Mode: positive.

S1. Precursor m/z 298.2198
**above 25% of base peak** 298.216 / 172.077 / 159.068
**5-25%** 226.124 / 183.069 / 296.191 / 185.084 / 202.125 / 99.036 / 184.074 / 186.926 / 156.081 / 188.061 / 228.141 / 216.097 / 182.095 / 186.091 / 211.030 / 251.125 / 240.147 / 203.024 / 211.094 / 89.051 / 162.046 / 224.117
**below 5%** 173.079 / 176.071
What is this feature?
C20H28NO+; most likely C20H27NO as [M+H]+. No structure assigned. A better scan would help confirm this. It comes off at 4.3 min.
Structure candidates for C20H27NO [M+H]+, most likely first: 2-[(Z)-undec-4-enyl]-1H-quinolin-4-one, CCCCCCC=CCCCc1cc(=O)c2ccccc2[nH]1 (0.21); 2-undec-3-enyl-1H-quinolin-4-one, CCCCCCCC=CCCc1cc(=O)c2ccccc2[nH]1 (0.03); not listed (0.76)
Annotated peaks: 156.081: C11H10N+ (loss of C9H18O); 172.077: C11H10NO+ (loss of C9H18); 182.095: C13H12N+ (loss of C7H16O); 184.074: C12H10NO+ (loss of C8H18); 186.091: C12H12NO+ (loss of C8H16); 226.124: C15H16NO+ (loss of C5H12); 298.216: C20H28NO+ precursor

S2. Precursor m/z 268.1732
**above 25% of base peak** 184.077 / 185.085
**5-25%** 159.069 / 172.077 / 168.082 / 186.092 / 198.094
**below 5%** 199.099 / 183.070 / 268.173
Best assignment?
C18H22NO+; most likely C18H21NO as [M+H]+. No structure assigned. It comes off at 4.3 min.
Structure candidates for C18H21NO [M+H]+, most likely first: 2-nona-3,6-dienyl-1H-quinolin-4-one, CCC=CCC=CCCc1cc(=O)c2ccccc2[nH]1 (0.12); CCCC(C)=C1CC1c1[nH]c2ccccc2c(=O)c1C (0.08); CCCCC=C1CC1c1[nH]c2ccccc2c(=O)c1C (0.06); not listed (0.74)
Annotated peaks: 168.082: C12H10N+ (loss of C6H12O); 172.077: C11H10NO+ (loss of C7H12); 184.077: C12H10NO+ (loss of C6H12); 186.092: C12H12NO+ (loss of C6H10)

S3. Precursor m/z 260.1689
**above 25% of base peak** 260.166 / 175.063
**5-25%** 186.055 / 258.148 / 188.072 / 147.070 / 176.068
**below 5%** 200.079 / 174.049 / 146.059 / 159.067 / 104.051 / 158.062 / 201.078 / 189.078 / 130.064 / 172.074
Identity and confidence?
C16H22NO2+; most likely C16H21NO2 as [M+H]+. No structure assigned. It comes off at 4.4 min.
Structure candidates for C16H21NO2 [M+H]+, most likely first: 2-heptyl-3-hydroxy-4(1H)-Quinolone, CCCCCCCc1nc2ccccc2c(O)c1O (0.24); not listed (0.76)
Annotated peaks: 104.051: C7H6N+ (loss of C9H16O2); 146.059: C9H8NO+ (loss of C7H14O); 188.072: C11H10NO2+ (loss of C5H12); 260.166: C16H22NO2+ precursor

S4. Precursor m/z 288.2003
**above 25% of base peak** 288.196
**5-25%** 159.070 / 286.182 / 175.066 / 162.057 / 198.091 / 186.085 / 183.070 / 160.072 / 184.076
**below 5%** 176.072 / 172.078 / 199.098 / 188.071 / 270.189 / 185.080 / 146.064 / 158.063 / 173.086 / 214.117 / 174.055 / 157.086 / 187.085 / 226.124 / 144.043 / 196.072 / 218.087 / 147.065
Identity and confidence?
Composition C18H26NO2+; not identified further. It comes off at 4.4 min.

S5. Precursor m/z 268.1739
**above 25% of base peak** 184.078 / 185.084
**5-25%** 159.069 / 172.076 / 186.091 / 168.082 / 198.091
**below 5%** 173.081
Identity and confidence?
C18H22NO+; most likely C18H21NO as [M+H]+. No structure assigned. It comes off at 4.4 min.
Structure candidates for C18H21NO [M+H]+, most likely first: 2-nona-3,6-dienyl-1H-quinolin-4-one, CCC=CCC=CCCc1cc(=O)c2ccccc2[nH]1 (0.12); CCCC(C)=C1CC1c1[nH]c2ccccc2c(=O)c1C (0.08); CCCCC=C1CC1c1[nH]c2ccccc2c(=O)c1C (0.06); not listed (0.74)
Annotated peaks: 168.082: C12H10N+ (loss of C6H12O); 172.076: C11H10NO+ (loss of C7H12); 184.078: C12H10NO+ (loss of C6H12); 186.091: C12H12NO+ (loss of C6H10); 198.091: C13H12NO+ (loss of C5H10)

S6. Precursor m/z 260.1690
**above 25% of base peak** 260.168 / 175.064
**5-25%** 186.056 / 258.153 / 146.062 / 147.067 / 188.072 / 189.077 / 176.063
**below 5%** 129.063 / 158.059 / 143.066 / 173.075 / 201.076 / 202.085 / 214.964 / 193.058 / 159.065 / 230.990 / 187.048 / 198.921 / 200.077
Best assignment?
C16H22NO2+; most likely C16H21NO2 as [M+H]+. No structure assigned. It comes off at 4.4 min.
Structure candidates for C16H21NO2 [M+H]+, most likely first: 2-heptyl-3-hydroxy-4(1H)-Quinolone, CCCCCCCc1nc2ccccc2c(O)c1O (0.24); not listed (0.76)
Annotated peaks: 158.059: C10H8NO+ (loss of C6H14O); 188.072: C11H10NO2+ (loss of C5H12); 202.085: C12H12NO2+ (loss of C4H10)

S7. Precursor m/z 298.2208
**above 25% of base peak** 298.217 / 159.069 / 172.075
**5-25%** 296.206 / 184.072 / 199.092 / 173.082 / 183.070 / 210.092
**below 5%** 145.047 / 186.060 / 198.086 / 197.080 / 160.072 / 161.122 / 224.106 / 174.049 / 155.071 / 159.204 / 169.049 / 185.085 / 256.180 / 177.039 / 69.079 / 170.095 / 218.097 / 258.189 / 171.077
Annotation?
Tentative composition C20H28NO+. A better scan would help confirm this. It comes off at 4.4 min.
Annotated peaks: 170.095: C12H12N+ (loss of C8H16O); 172.075: C11H10NO+ (loss of C9H18); 298.217: C20H28NO+ precursor

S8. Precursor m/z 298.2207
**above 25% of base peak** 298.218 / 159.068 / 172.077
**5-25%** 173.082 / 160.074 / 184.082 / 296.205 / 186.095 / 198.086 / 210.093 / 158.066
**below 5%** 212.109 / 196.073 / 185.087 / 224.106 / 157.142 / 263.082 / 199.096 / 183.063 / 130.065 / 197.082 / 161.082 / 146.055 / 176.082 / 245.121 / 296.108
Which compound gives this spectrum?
Tentative composition C20H28NO+. A better scan would help confirm this. It comes off at 4.5 min.
Annotated peaks: 130.065: C9H8N+ (loss of C11H20O); 172.077: C11H10NO+ (loss of C9H18); 212.109: C14H14NO+ (loss of C6H14); 298.218: C20H28NO+ precursor

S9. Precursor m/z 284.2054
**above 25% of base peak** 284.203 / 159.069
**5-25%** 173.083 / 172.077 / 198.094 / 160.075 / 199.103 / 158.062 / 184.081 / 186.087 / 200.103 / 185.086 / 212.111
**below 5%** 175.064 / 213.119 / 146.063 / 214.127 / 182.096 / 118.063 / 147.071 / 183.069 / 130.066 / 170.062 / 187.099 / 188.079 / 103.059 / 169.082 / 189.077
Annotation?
C19H26NO+; most likely C19H25NO as [M+H]+. No structure assigned. Class: Quinolines and derivatives. It comes off at 4.5 min.
Structure candidates for C19H25NO [M+H]+, most likely first: CCCCCCCC=CCc1cc(=O)c2ccccc2[nH]1 (in silico) (0.10); not listed (0.90)
Annotated peaks: 130.066: C9H8N+ (loss of C10H18O); 160.075: C10H10NO+ (loss of C9H16); 170.062: C11H8NO+ (loss of C8H18); 172.077: C11H10NO+ (loss of C8H16); 182.096: C13H12N+ (loss of C6H14O); 284.203: C19H26NO+ precursor

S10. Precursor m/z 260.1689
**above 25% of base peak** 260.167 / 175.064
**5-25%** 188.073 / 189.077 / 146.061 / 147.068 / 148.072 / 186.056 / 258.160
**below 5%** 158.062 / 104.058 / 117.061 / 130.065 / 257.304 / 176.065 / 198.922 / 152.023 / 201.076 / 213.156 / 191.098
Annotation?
C16H22NO2+; most likely C16H21NO2 as [M+H]+. No structure assigned. It comes off at 4.5 min.
Structure candidates for C16H21NO2 [M+H]+, most likely first: 2-heptyl-3-hydroxy-4(1H)-Quinolone, CCCCCCCc1nc2ccccc2c(O)c1O (0.24); not listed (0.76)
Annotated peaks: 130.065: C9H8N+ (loss of C7H14O2); 146.061: C9H8NO+ (loss of C7H14O)

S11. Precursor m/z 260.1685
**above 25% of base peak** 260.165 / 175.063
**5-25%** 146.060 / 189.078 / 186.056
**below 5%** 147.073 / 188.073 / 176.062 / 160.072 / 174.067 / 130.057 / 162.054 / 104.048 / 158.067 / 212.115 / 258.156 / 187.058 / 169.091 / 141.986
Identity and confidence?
C16H22NO2+; most likely C16H21NO2 as [M+H]+. No structure assigned. It comes off at 4.5 min.
Structure candidates for C16H21NO2 [M+H]+, most likely first: 2-heptyl-3-hydroxy-4(1H)-Quinolone, CCCCCCCc1nc2ccccc2c(O)c1O (0.38); not listed (0.62)
Annotated peaks: 104.048: C7H6N+ (loss of C9H16O2); 146.060: C9H8NO+ (loss of C7H14O); 162.054: C9H8NO2+ (loss of C7H14); 260.165: C16H22NO2+ precursor

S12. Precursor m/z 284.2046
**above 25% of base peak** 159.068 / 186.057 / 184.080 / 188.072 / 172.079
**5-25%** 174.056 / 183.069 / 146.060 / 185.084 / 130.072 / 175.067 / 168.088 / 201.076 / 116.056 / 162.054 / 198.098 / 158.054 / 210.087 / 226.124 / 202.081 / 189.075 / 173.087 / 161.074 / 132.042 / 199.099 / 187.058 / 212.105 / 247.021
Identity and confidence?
C19H26NO+; most likely C19H25NO as [M+H]+. No structure assigned. Much of the strong signal is not assigned to this ion. It comes off at 4.5 min.

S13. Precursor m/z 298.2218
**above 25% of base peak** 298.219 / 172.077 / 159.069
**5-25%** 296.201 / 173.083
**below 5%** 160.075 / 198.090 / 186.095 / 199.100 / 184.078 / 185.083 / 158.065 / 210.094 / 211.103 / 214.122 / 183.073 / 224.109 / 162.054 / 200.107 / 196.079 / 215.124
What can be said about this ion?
Tentatively CCCCCCCCC=CCc1cc(=O)c2ccccc2[nH]1 or a related isomer (C20H27NO, [M+H]+). It comes off at 4.6 min.
Structure candidates for C20H27NO [M+H]+, most likely first: CCCCCCCCC=CCc1cc(=O)c2ccccc2[nH]1 (0.51); 2-[(E)-dec-1-enyl]-1-methylquinolin-4-one, CCCCCCCCC=Cc1cc(=O)c2ccccc2n1C (0.06); 2-octyl-1-prop-1-enylquinolin-4-one, CC=Cn1c(CCCCCCCC)cc(=O)c2ccccc21 (0.04); not listed (0.39)
Annotated peaks: 172.077: C11H10NO+ (loss of C9H18); 198.090: C13H12NO+ (loss of C7H16); 214.122: C14H16NO+ (loss of C6H12); 298.219: C20H28NO+ precursor

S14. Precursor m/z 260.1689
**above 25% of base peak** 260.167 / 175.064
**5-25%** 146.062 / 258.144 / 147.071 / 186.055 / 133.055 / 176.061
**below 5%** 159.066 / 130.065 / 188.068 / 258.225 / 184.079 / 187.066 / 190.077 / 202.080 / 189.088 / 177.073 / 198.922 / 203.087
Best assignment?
Probably not a sample metabolite as such: calcium adduct ion, CaC15H26N+. A better scan would help confirm this. It comes off at 4.6 min.

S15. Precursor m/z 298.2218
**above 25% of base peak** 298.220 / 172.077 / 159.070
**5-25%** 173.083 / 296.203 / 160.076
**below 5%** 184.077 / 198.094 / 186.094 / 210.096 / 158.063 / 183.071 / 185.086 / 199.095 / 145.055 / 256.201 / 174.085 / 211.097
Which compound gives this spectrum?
Tentatively CCCCCCCCC=CCc1cc(=O)c2ccccc2[nH]1 or a related isomer (C20H27NO, [M+H]+). Class: Quinolines and derivatives. It comes off at 4.6 min.
Structure candidates for C20H27NO [M+H]+, most likely first: CCCCCCCCC=CCc1cc(=O)c2ccccc2[nH]1 (0.52); 2-[(E)-dec-1-enyl]-1-methylquinolin-4-one, CCCCCCCCC=Cc1cc(=O)c2ccccc2n1C (0.06); 2-octyl-1-prop-1-enylquinolin-4-one, CC=Cn1c(CCCCCCCC)cc(=O)c2ccccc21 (0.04); not listed (0.38)
Annotated peaks: 172.077: C11H10NO+ (loss of C9H18); 184.077: C12H10NO+ (loss of C8H18)

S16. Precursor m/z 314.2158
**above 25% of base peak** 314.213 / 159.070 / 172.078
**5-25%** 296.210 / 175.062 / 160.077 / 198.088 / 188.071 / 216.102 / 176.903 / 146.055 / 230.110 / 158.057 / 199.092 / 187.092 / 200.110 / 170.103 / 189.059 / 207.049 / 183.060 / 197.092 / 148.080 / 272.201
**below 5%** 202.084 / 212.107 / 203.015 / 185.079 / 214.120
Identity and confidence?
Tentative composition C20H28NO2+. A better scan would help confirm this. It comes off at 4.6 min.

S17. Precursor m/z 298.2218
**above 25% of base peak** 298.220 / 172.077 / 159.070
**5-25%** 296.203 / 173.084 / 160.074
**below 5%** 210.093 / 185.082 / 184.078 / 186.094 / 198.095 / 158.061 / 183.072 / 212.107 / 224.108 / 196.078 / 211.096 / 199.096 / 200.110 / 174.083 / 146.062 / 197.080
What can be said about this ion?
Tentatively CCCCCCCCC=CCc1cc(=O)c2ccccc2[nH]1 or a related isomer (C20H27NO, [M+H]+). It comes off at 4.6 min.
Structure candidates for C20H27NO [M+H]+, most likely first: CCCCCCCCC=CCc1cc(=O)c2ccccc2[nH]1 (0.51); 2-[(E)-dec-1-enyl]-1-methylquinolin-4-one, CCCCCCCCC=Cc1cc(=O)c2ccccc2n1C (0.06); 2-octyl-1-prop-1-enylquinolin-4-one, CC=Cn1c(CCCCCCCC)cc(=O)c2ccccc21 (0.04); not listed (0.39)
Annotated peaks: 158.061: C10H8NO+ (loss of C10H20); 172.077: C11H10NO+ (loss of C9H18); 212.107: C14H14NO+ (loss of C6H14); 298.220: C20H28NO+ precursor

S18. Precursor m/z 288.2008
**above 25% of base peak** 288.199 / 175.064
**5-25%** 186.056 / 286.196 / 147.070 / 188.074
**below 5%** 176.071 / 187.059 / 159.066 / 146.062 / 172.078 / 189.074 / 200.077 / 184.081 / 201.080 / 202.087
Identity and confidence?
Composition C18H26NO2+; not identified further. It comes off at 4.7 min.

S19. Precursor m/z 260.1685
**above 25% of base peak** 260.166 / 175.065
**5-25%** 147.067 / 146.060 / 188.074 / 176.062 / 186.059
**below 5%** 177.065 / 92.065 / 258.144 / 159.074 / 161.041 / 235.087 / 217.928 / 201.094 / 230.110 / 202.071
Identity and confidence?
Probably not a sample metabolite as such: calcium adduct ion, CaC15H26N+. A better scan would help confirm this. It comes off at 4.7 min.

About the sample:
Organism: Pseudomonas aeruginosa
MS platform: microTOF LC
Preparation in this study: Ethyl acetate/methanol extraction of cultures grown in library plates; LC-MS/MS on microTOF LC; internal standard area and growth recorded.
Extract: ethyl acetate/methanol
Genotype: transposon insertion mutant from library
Strain: PA14
Dataset: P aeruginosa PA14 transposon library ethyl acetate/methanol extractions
Keywords: proteomics
